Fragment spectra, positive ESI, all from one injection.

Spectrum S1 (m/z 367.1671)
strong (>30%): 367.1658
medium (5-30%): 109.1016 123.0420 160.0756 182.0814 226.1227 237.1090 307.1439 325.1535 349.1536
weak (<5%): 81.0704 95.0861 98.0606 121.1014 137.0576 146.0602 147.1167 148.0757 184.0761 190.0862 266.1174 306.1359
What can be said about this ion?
Ion formula probably C21H23N2O4+. Observed at 11.5 min.
Peak formulas, by exact mass: 81.0704: C6H9+; 95.0861: C7H11+; 98.0606: C5H8NO+; 109.1016: C8H13+; 121.1014: C9H13+; 146.0602: C9H8NO+; 147.1167: C11H15+; 148.0757: C9H10NO+; 160.0756: C10H10NO+; 182.0814: C9H12NO3+; 184.0761: C12H10NO+; 190.0862: C11H12NO2+; 226.1227: C15H16NO+; 266.1174: C17H16NO2+; 307.1439: C19H19N2O2+ (C2H4O2 lost); 367.1658: C21H23N2O4+ precursor

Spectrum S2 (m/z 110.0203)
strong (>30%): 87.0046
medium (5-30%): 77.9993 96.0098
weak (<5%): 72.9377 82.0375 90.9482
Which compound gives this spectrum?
Probably not a sample metabolite as such: magnesium adduct ion, MgC2H4N3O+. Observed at 11.6 min.

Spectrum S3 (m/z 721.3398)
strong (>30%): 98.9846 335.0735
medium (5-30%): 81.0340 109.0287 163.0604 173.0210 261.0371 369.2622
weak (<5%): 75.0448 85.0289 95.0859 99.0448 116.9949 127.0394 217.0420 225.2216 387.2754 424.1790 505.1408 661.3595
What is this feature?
Small ions: 163.0604 C6H11O5+, 109.0287 C6H5O2+, 81.0340 C5H5O+. Candidate ion formulas, none certain: C35H54NaO14+ (score 0.31, explains 88%). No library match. Observed at 11.6 min.

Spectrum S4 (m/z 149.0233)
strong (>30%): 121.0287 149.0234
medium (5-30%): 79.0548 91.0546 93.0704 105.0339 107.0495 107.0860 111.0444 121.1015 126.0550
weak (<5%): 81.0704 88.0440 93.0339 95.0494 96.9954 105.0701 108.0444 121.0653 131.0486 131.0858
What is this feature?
Composition C8H5O3+; not identified further. Observed at 11.7 min.

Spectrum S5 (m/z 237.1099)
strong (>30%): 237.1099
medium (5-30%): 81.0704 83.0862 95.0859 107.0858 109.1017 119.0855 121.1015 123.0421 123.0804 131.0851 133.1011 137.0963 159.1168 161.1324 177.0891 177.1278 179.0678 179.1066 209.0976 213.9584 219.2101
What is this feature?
Ion formula probably C11H18NaO4+. This spectrum alone may not be enough to confirm it. Observed at 11.8 min.
Peak formulas, by exact mass: 81.0704: C6H9+; 83.0862: C6H11+; 95.0859: C7H11+; 107.0858: C8H11+; 109.1017: C8H13+; 119.0855: C9H11+; 121.1015: C9H13+; 123.0421: C5H8NaO2+; 123.0804: C8H11O+; 131.0851: C10H11+; 133.1011: C10H13+; 137.0963: C9H13O+; 177.0891: C9H14NaO2+ (C2H4O2 lost); 179.0678: C8H12NaO3+ (C3H6O lost); 179.1066: C11H15O2+ (H3NaO2 lost); 237.1099: C11H18NaO4+ precursor

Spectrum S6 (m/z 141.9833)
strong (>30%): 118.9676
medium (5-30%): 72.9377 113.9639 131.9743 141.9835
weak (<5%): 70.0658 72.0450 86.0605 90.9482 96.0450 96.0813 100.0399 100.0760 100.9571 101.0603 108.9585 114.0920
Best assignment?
Probably not a sample metabolite as such: chromium adduct ion, CrC2H6N2O2+. Observed at 11.8 min.

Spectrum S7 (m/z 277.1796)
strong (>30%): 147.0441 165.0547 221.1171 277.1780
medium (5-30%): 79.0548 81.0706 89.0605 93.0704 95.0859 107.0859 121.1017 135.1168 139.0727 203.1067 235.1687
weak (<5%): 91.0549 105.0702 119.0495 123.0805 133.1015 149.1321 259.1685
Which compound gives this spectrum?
[M+H]+ of C17H24O3, probably 3,5-Di-tert-butyl-4-hydroxycinnamic acid, (E)-, CC(C)(C)c1cc(C=CC(=O)O)cc(C(C)(C)C)c1O. Observed at 11.8 min.
Possible structures for C17H24O3 [M+H]+ (probability): 3,5-Di-tert-butyl-4-hydroxycinnamic acid, (E)-, CC(C)(C)c1cc(C=CC(=O)O)cc(C(C)(C)C)c1O, p=71%; something else, p=29%
Peak formulas, by exact mass: 79.0548: C6H7+; 81.0706: C6H9+; 93.0704: C7H9+; 95.0859: C7H11+; 107.0859: C8H11+; 119.0495: C8H7O+; 121.1017: C9H13+; 123.0805: C8H11O+; 133.1015: C10H13+; 135.1168: C10H15+; 147.0441: C9H7O2+ coumaroyl acylium; 165.0547: C9H9O3+; 203.1067: C13H15O2+ (C4H10O lost); 221.1171: C13H17O3+ (C4H8 lost); 277.1780: C17H25O3+ precursor

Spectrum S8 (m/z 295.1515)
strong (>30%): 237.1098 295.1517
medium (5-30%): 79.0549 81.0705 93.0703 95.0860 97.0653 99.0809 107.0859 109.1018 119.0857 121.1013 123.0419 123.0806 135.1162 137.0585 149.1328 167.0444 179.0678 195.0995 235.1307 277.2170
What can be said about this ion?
Ion formula probably C12H19N6O3+. This spectrum alone may not be enough to confirm it. Observed at 11.9 min.
Possible structures for C12H18N6O3 [M+H]+ (probability): Puromycin aminonucleoside, CN(C)c1ncnc2c1ncn2C1OC(CO)C(N)C1O, p=44%; CN(C)c1ncnc2c1ncn2C1OC(CO)C(O)C1N, p=3%; something else, p=53%
Peak formulas, by exact mass: 79.0549: C6H7+; 81.0705: C6H9+; 93.0703: C7H9+; 95.0860: C7H11+; 97.0653: C6H9O+; 99.0809: C6H11O+; 107.0859: C8H11+; 109.1018: C8H13+; 123.0806: C8H11O+; 137.0585: C6H7N3O+•; 167.0444: C5H5N5O2+•; 179.0678: C6H7N6O+; 195.0995: C7H11N6O+; 235.1307: C10H15N6O+ (C2H4O2 lost); 237.1098: C9H13N6O2+ (C3H6O lost); 295.1517: C12H19N6O3+ precursor

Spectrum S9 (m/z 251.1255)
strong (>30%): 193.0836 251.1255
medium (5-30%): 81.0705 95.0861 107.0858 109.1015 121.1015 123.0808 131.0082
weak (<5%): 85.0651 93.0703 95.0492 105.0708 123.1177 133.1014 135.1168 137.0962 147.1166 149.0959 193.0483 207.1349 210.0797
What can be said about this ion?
C12H20NaO4+; most likely C12H20O4 as [M+Na]+. No structure assigned. Observed at 11.9 min.
Peak formulas, by exact mass: 81.0705: C6H9+; 85.0651: C5H9O+; 93.0703: C7H9+; 95.0492: C6H7O+; 95.0861: C7H11+; 105.0708: C8H9+; 107.0858: C8H11+; 109.1015: C8H13+; 121.1015: C9H13+; 123.0808: C8H11O+; 123.1177: C9H15+; 133.1014: C10H13+; 135.1168: C10H15+; 137.0962: C9H13O+; 147.1166: C11H15+; 149.0959: C10H13O+; 193.0483: C8H10NaO4+ (C4H10 lost); 193.0836: C9H14NaO3+ (C3H6O lost); 251.1255: C12H20NaO4+ precursor

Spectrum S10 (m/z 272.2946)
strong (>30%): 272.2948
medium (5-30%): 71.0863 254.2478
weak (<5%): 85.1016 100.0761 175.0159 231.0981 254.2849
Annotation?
C17H38NO+; most likely C17H37NO as [M+H]+. No structure assigned. Observed at 12.0 min.

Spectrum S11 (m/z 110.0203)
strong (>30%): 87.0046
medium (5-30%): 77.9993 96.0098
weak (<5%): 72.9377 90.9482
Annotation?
Probably not a sample metabolite as such: magnesium adduct ion, MgC2H4N3O+. Observed at 12.0 min.

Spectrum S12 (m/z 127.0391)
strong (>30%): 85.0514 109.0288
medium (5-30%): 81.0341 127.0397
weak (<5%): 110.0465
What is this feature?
Composition C6H7O3+; not identified further. Observed at 12.0 min.

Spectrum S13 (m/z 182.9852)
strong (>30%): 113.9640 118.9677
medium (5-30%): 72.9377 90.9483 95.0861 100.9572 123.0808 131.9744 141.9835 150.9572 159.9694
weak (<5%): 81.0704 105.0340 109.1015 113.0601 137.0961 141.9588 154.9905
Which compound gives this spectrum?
Reads as inorganic or metal-containing ion. Observed at 12.1 min.

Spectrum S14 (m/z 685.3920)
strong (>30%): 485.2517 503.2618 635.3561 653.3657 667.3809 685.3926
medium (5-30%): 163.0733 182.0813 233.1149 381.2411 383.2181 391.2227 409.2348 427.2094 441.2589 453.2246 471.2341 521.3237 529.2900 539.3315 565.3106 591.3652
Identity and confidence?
C37H58NaO10+; most likely C37H58O10 as [M+Na]+. No structure assigned. Observed at 12.1 min.
Peak formulas, by exact mass: 163.0733: C8H12NaO2+; 233.1149: C12H18NaO3+; 381.2411: C23H34NaO3+; 409.2348: C24H34NaO4+; 427.2094: C23H32NaO6+; 453.2246: C25H34NaO6+; 485.2517: C26H38NaO7+; 503.2618: C26H40NaO8+; 521.3237: C31H46NaO5+; 591.3652: C35H52NaO6+ (C2H6O4 lost); 653.3657: C36H54NaO9+ (CH4O lost); 685.3926: C37H58NaO10+ precursor

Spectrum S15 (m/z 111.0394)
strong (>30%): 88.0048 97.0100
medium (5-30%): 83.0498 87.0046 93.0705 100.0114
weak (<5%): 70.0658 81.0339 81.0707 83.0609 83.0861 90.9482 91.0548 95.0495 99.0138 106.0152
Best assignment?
No confident formula. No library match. Observed at 12.1 min.

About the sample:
Study design: Ocean sediments from the Arctic and the Gulf of Maine were profiled by untargeted metabolomics. The runs are single environmental samples with no treatment groups.
Run type: blank
Method: UHPLC Q Exactive Orbitrap
Study: Ocean Sediments
Repository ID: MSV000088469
